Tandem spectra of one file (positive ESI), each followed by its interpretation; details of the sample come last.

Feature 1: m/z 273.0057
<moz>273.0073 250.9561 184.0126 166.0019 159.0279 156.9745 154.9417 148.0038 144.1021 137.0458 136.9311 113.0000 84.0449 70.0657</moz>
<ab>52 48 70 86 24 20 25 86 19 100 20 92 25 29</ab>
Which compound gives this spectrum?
Small ions: 70.0657 C4H8N+. Observed at 22 s.

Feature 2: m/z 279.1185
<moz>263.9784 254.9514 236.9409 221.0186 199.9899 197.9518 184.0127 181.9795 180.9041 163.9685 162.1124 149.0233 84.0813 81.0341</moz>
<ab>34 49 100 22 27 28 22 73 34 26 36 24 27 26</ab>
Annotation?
Small ions: 84.0813 C5H10N+, 81.0341 C5H5O+. Observed at 23 s.

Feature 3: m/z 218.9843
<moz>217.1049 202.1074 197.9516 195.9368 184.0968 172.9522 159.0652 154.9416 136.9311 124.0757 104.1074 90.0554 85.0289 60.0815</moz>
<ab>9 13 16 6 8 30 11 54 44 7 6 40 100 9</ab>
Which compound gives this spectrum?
Likely inorganic or metal-containing ion. This scan alone may not settle the call. Observed at 23 s.

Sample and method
Organism: Mus musculus
Mass spectrometer: Q Exactive
Method: C8 column, positive mode, Q Exactive
Material: heart slices
Extract: aqueous only, no organic extraction
Latitude and longitude as deposited: 35.19 N, 97.44 W
Title: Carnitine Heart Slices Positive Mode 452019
